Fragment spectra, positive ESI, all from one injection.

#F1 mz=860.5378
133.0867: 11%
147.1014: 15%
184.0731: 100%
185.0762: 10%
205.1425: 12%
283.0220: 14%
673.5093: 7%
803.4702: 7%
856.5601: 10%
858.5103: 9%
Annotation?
Best ion formula, uncertain: C48H79NO10P+. Class: Glycerophospholipids. Retention 542 s.
Annotated peaks: 283.0220 C8H12O9P+; 147.1014 C7H15O3+

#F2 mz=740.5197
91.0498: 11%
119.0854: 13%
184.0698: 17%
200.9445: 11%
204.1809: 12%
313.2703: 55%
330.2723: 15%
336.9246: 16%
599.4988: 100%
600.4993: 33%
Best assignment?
Ion formula C41H75NO8P+; adduct and structure open. Retention 792 s.

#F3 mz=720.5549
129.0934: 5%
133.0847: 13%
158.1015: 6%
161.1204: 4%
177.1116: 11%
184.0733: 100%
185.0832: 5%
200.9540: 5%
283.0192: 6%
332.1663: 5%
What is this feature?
Likely formula C39H78NO8P ([M+H]+, ion C39H79NO8P+). Class: Glycerophospholipids. This scan alone may not settle the call. Retention 523 s.

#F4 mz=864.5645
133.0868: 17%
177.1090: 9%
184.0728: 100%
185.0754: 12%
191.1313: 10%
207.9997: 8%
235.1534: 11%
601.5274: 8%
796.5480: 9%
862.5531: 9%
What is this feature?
Best ion formula, uncertain: C46H84NNaO10P+. This ion alone may not settle the call. Retention 547 s.
Annotated peaks: 235.1534 C11H23O5+

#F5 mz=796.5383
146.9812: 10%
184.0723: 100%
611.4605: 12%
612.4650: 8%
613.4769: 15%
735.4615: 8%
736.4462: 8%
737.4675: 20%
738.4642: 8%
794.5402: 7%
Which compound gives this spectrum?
Best ion formula, uncertain: C42H80NNaO9P+. Retention 534 s.
Annotated peaks: 613.4769 C39H66O3P+; 611.4605 C39H64O3P+; 146.9812 C2H5NaO4P+

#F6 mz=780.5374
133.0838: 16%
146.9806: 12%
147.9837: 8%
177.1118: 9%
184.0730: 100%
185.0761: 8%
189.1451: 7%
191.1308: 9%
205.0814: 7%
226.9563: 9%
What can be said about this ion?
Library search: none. No formula scored well. Retention 549 s.

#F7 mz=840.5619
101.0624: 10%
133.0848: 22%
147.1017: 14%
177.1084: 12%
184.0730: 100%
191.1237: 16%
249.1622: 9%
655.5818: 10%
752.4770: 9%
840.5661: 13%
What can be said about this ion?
Best ion formula, uncertain: C46H81NO10P+. What was isolated is the M+2 isotope of that ion. Retention 569 s.

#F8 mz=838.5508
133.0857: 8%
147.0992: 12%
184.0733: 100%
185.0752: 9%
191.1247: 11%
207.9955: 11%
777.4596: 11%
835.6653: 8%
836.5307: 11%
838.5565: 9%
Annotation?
A weak lead: PC 38:6;O2, C46H80NO10P, [M+H]+. This scan alone may not settle the call. Retention 552 s.

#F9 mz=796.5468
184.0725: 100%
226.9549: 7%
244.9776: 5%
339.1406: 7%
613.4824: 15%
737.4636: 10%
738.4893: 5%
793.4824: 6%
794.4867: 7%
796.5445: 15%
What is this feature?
Best ion formula, uncertain: C44H79NO9P+. Retention 791 s.

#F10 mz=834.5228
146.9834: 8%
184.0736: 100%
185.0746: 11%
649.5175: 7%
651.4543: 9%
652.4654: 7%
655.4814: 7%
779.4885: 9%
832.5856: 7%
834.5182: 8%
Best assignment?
A weak lead: PC 38:8;O2, C46H76NO10P, [M+H]+. Retention 526 s.
Annotated peaks: 779.4885 C43H72O10P+ (C3H5N lost); 651.4543 C41H64O4P+

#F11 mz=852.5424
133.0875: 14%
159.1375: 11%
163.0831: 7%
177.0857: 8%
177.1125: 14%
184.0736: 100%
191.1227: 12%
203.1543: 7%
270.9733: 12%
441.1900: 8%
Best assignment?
Best ion formula, uncertain: C48H80NNaO8P+. This ion alone may not settle the call. Retention 554 s.
Annotated peaks: 159.1375 C9H19O2+

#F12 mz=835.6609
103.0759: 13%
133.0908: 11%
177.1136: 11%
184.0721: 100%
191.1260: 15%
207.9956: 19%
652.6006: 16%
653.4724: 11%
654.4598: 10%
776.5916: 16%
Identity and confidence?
Best ion formula, uncertain: C49H92N2O6P+. This scan alone may not settle the call. Retention 553 s.

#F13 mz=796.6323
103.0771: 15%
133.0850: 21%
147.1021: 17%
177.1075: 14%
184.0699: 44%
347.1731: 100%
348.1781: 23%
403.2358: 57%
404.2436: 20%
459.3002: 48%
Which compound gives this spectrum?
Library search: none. No formula scored well. Low-mass fragments fit 147.1021 C7H15O3+. Retention 583 s.

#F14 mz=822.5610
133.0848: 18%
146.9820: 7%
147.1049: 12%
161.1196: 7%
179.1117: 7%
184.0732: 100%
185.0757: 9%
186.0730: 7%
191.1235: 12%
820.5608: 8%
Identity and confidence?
Likely formula C46H80NO9P ([M+H]+, ion C46H81NO9P+). Class: Glycerophospholipids. Retention 559 s.
Annotated peaks: 147.1049 C10H13N+•

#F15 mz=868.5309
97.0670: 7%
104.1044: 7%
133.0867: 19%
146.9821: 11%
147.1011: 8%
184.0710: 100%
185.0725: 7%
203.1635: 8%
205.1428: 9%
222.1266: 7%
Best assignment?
Best ion formula, uncertain: C46H79NO12P+. Retention 528 s.

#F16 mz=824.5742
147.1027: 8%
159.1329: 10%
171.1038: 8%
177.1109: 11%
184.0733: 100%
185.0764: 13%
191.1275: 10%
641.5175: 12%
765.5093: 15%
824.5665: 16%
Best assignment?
Likely formula C46H82NO9P ([M+H]+, ion C46H83NO9P+). Class: Glycerophospholipids. Retention 565 s.
Annotated peaks: 765.5093 C43H74O9P+ (C3H9N lost); 191.1275 C9H19O4+; 147.1027 C7H15O3+

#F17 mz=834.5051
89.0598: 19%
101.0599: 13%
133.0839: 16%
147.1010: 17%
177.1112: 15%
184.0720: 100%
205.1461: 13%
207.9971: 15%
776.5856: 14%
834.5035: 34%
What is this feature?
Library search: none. No formula scored well. Low-mass fragments fit 89.0598 C4H9O2+. Commonly read as 89.0598 (polyethylene glycol unit), though other structures fit. Retention 582 s.

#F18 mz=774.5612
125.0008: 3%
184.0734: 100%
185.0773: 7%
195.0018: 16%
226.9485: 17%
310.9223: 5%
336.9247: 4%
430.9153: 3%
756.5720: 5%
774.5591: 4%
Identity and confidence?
Likely formula C42H80NO9P ([M+H]+, ion C42H81NO9P+). Class: Glycerophospholipids. Retention 794 s.

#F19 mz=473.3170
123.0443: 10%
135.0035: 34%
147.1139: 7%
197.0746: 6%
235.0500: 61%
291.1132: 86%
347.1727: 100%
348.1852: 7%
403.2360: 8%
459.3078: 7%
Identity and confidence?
Best ion formula, uncertain: C29H46O3P+. This scan alone may not settle the call. Retention 580 s.

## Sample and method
Source: Mus musculus
Mass spectrometer: maXis 4G
Preparation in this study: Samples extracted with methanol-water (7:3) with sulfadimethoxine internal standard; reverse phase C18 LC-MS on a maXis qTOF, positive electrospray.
Run details: extract: methanol-water (7:3); treatment: glycocholic acid gavage; material: gallbladder
Dataset: Bile acids gavage experiment
MassIVE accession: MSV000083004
